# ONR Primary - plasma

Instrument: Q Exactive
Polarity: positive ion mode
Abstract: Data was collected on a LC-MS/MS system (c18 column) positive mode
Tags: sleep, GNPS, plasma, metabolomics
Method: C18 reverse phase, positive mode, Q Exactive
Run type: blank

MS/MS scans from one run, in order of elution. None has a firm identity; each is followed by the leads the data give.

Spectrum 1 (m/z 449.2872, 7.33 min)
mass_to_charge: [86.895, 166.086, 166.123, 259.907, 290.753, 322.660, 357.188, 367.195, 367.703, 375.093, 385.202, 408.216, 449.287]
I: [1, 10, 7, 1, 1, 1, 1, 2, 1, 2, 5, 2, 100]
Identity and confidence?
The ion is C24H42NaO6+. Another ion of the same compound would help confirm this.

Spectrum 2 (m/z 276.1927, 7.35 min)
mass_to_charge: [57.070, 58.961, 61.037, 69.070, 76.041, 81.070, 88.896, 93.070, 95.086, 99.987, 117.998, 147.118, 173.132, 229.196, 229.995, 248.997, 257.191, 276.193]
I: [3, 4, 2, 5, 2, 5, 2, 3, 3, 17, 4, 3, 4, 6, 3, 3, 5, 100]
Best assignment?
By mass alone: 95.086 C7H11+, 93.070 C7H9+, 81.070 C6H9+, 69.070 C5H9+, 57.070 C4H9+. No confident formula. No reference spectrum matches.

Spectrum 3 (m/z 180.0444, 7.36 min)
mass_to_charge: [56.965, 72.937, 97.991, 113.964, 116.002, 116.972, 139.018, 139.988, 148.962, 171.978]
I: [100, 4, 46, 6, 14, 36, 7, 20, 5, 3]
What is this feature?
Likely calcium adduct ion: CaC6H10N3O+. This scan alone may not settle the call.

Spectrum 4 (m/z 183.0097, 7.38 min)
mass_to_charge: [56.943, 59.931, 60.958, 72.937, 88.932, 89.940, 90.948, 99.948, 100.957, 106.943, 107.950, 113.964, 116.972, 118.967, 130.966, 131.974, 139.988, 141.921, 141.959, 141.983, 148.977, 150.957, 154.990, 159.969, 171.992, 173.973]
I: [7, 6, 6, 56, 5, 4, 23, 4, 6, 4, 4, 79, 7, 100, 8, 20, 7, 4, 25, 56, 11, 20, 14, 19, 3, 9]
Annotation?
Reads as inorganic or metal-containing ion.

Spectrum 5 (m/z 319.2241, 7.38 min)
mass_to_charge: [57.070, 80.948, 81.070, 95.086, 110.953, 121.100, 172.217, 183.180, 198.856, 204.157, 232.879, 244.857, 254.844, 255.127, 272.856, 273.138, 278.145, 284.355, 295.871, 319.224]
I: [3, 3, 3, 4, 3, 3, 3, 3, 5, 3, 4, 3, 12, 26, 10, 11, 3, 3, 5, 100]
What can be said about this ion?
Best ion formula, uncertain: C18H32NaO3+. Another ion of the same compound would help confirm this.

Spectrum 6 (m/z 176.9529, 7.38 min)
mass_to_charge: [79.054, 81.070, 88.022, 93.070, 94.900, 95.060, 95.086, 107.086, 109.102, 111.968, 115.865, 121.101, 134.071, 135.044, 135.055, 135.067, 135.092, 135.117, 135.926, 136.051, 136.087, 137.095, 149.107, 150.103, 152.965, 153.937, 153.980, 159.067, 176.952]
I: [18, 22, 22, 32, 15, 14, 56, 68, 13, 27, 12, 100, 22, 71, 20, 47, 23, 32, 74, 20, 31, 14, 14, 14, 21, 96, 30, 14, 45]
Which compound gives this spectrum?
No confident formula. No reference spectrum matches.

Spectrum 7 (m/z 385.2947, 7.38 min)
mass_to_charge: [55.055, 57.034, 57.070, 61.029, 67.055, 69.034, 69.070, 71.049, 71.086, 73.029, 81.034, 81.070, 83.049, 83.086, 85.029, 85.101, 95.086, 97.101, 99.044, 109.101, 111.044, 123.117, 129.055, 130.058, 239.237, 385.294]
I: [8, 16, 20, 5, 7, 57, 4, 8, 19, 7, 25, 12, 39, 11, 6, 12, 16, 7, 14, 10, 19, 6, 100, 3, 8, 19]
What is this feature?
[M+H-H2O]+ of C22H42O6; a weak lead is Span 40, CCCCCCCCCCCCCCCC(=O)OCC(O)C1OCC(O)C1O or something close to it.
Chance of each structure: Span 40, CCCCCCCCCCCCCCCC(=O)OCC(O)C1OCC(O)C1O as [M+H-H2O]+ 64%; CCCCCCCCCCCCCCCC(=O)OC1COC2C(O)COC12 as [M+H]+ 18%; not listed 18%
Annotated peaks: 55.055 = C4H7+; 57.034 = C3H5O+; 57.070 = C4H9+; 61.029 = C2H5O2+; 67.055 = C5H7+; 69.034 = C4H5O+; 69.070 = C5H9+; 71.049 = C4H7O+; 71.086 = C5H11+; 73.029 = C3H5O2+; 81.034 = C5H5O+; 81.070 = C6H9+; 83.049 = C5H7O+; 83.086 = C6H11+; 85.029 = C4H5O2+; 85.101 = C6H13+; 95.086 = C7H11+; 97.101 = C7H13+; 99.044 = C5H7O2+; 109.101 = C8H13+; 111.044 = C6H7O2+; 123.117 = C9H15+; 129.055 = C6H9O3+; 239.237 = C16H31O+; 385.294 = precursor

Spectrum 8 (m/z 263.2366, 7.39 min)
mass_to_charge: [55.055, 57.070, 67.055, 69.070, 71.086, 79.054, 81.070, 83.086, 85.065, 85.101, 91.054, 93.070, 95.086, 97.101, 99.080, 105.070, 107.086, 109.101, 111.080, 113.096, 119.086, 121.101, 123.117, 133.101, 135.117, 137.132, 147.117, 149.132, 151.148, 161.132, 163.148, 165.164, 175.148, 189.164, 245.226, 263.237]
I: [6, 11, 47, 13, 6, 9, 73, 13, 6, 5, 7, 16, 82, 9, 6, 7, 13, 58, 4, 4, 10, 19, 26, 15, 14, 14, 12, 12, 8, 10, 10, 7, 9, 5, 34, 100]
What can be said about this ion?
The ion is C18H31O+. Likely class: Fatty Acyls.
Annotated peaks: 55.055 = C4H7+; 57.070 = C4H9+; 67.055 = C5H7+; 69.070 = C5H9+; 71.086 = C5H11+; 79.054 = C6H7+; 81.070 = C6H9+; 83.086 = C6H11+; 85.065 = C5H9O+; 85.101 = C6H13+; 91.054 = C7H7+; 93.070 = C7H9+; 95.086 = C7H11+; 97.101 = C7H13+; 99.080 = C6H11O+; 105.070 = C8H9+; 107.086 = C8H11+; 109.101 = C8H13+; 111.080 = C7H11O+; 113.096 = C7H13O+; 119.086 = C9H11+; 121.101 = C9H13+; 123.117 = C9H15+; 133.101 = C10H13+; 135.117 = C10H15+; 137.132 = C10H17+; 147.117 = C11H15+; 149.132 = C11H17+; 151.148 = C11H19+; 161.132 = C12H17+; 163.148 = C12H19+; 165.164 = C12H21+ (C6H10O lost); 175.148 = C13H19+ (C5H12O lost); 189.164 = C14H21+ (C4H10O lost); 245.226 = C18H29+ (H2O lost); 263.237 = precursor

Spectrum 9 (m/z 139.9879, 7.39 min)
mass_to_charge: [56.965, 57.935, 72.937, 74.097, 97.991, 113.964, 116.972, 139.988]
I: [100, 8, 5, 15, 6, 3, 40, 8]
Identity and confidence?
Reads as inorganic or metal-containing ion.

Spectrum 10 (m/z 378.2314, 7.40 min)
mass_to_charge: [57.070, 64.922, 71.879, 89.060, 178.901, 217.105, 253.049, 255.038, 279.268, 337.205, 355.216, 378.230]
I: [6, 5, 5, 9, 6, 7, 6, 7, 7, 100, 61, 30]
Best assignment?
By mass alone: 89.060 C4H9O2+, 57.070 C4H9+. No confident formula. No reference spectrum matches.

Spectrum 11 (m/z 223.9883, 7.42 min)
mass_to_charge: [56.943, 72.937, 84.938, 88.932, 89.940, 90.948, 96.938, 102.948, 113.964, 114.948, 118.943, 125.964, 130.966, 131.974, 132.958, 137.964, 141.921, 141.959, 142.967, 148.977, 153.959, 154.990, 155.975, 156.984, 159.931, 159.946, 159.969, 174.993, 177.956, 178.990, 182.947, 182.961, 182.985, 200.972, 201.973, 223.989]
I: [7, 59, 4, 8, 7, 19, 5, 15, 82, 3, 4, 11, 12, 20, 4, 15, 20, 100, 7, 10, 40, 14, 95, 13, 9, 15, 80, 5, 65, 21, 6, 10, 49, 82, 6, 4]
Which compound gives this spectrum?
Reads as inorganic or metal-containing ion.

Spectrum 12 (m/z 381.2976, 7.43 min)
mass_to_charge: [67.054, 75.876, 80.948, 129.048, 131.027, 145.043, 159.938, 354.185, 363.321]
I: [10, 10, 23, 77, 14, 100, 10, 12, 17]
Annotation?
Best ion formula, uncertain: C23H41O4+. This scan alone may not settle the call.

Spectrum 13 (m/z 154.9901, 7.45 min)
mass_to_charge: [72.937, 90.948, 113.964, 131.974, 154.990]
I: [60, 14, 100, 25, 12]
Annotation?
Reads as inorganic or metal-containing ion.

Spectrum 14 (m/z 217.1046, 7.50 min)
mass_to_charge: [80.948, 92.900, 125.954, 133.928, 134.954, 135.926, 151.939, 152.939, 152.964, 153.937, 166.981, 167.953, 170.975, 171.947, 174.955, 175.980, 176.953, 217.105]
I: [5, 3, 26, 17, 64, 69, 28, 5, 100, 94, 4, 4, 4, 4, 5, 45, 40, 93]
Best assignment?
Reads as inorganic or metal-containing ion.

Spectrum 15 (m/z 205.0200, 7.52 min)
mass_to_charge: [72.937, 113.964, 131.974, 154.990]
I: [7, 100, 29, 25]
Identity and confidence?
Reads as inorganic or metal-containing ion.

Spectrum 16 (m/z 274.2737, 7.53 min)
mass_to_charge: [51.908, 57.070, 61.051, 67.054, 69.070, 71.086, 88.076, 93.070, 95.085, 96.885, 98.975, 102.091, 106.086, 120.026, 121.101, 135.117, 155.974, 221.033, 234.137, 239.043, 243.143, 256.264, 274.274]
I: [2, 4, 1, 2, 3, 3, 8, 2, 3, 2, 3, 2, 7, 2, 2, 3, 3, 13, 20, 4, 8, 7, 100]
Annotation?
The ion is C16H36NO2+.
